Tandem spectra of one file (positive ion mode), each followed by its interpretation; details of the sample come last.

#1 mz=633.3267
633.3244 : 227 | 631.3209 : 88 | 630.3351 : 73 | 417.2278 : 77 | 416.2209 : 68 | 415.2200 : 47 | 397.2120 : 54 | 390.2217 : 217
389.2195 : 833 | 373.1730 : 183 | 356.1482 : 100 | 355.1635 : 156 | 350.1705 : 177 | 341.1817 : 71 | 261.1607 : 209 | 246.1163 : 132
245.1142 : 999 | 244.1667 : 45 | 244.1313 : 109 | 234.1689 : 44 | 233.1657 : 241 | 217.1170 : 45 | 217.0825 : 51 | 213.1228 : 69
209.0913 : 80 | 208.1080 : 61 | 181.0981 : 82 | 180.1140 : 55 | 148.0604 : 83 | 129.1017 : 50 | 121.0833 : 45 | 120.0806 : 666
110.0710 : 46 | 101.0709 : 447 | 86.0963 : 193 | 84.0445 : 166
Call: Ion C30H45N6O9+, likely [M+H]+ of C30H44N6O9; structure open. Likely class: Polypeptides. This scan alone may not settle the call. Eluted at 145 s.

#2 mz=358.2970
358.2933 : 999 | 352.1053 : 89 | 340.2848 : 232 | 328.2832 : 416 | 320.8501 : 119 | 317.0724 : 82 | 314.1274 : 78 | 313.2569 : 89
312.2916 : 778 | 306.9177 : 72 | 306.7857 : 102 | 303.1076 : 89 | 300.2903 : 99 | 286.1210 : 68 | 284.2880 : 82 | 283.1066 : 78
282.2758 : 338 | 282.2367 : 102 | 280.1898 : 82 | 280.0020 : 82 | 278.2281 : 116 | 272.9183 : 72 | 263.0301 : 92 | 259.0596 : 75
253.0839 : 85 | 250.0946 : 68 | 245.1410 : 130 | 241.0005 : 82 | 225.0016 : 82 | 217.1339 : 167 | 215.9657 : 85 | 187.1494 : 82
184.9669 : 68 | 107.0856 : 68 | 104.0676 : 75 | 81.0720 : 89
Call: Neutral losses: H2O to 340.2848, CH2O2 to 312.2916. Composition C20H40NO4+; not identified further. This scan alone may not settle the call. Eluted at 268 s.

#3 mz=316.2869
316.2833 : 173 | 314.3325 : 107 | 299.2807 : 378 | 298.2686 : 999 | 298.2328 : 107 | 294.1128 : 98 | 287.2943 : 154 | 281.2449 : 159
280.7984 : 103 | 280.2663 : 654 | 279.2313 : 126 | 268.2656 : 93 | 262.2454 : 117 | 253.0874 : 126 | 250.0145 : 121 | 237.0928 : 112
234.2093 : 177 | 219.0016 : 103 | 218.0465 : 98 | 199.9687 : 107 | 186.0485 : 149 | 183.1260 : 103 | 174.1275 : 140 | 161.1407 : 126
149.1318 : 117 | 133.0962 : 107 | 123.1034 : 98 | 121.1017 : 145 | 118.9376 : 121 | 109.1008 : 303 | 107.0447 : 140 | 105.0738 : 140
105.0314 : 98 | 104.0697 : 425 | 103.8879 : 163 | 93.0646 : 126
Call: Neutral losses: 2 H2O to 280.2663. Low-mass fragments fit 109.1008 C8H13+, 104.0697 C4H10NO2+. No formula scored well. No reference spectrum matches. Eluted at 232 s.

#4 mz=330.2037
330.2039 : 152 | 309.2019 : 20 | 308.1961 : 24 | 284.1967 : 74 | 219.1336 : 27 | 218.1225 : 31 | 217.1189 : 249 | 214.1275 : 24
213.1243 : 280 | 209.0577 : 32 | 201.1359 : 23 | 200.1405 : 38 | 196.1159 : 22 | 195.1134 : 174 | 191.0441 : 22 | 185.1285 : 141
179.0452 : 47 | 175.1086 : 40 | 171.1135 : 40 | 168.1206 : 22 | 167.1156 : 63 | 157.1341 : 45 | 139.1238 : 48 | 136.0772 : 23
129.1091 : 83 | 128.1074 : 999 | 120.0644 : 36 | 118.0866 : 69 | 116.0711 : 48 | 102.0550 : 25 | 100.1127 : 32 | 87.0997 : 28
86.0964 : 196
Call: Ion formula probably C15H28N3O5+. Eluted at 149 s.

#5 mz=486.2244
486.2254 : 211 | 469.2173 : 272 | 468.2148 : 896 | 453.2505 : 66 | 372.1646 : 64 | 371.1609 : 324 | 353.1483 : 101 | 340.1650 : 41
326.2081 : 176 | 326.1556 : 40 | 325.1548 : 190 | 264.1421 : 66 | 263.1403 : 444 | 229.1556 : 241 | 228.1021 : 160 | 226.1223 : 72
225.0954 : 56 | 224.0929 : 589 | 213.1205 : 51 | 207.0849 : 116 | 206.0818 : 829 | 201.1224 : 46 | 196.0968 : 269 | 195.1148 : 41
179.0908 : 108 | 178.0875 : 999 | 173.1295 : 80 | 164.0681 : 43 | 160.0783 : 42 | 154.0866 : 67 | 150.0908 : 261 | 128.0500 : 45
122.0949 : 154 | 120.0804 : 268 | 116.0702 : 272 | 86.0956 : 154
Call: Neutral losses: H2O to 468.2148. Low-mass fragments fit 154.0866 C8H12NO2+, 120.0804 C8H10N+, 116.0702 C5H10NO2+, 86.0956 C5H12N+. Possible markers: 120.0804 (phenylalanine immonium), 86.0956 (leucine or isoleucine immonium). No formula scored well. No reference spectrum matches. Eluted at 163 s.

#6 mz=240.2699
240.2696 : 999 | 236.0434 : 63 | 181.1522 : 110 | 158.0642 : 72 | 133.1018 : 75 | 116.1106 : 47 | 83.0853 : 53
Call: Ion formula probably C16H34N+. May be an in-source fragment. Eluted at 243 s.

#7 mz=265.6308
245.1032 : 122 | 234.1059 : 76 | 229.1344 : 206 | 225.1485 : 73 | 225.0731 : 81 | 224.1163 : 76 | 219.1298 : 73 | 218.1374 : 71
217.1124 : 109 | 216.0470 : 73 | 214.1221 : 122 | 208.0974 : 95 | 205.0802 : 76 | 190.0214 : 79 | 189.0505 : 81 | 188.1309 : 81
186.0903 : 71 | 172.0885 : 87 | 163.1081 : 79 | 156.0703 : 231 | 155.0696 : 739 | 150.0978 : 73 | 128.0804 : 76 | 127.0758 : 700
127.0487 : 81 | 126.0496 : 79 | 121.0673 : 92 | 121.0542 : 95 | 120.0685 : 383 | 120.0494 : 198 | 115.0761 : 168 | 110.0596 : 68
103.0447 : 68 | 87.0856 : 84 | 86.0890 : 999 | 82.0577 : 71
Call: No formula scored well. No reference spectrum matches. Eluted at 161 s.

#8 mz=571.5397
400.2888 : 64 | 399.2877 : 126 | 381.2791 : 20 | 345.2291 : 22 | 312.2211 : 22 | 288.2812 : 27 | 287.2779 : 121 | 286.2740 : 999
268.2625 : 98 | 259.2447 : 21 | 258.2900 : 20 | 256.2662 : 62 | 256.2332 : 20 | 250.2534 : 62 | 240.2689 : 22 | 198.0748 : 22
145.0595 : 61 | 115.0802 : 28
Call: The ion at 286.2740 would be the monomer if this is a proton-bound dimer. Low-mass fragments fit 145.0595 C5H9N2O3+. Ranked ion formulas (unconfirmed): C34H71N2O4+ (score 0.49, explains 53%). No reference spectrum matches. Eluted at 244 s.

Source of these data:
Species named by the depositors: Homo sapiens
Mass spectrometer: maXis
Preparation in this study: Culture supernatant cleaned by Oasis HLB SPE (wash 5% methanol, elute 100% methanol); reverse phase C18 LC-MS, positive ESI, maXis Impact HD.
Extract: SPE, 100% methanol elution
Medium: tryptic soy broth
Material: culture supernatant
Strain: Bacteroides fragilis 3 1 12
Method: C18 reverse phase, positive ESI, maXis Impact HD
Setting: anaerobic
Project: HMP cultures full set
Tags: bacteria, cultures, gut
Accession: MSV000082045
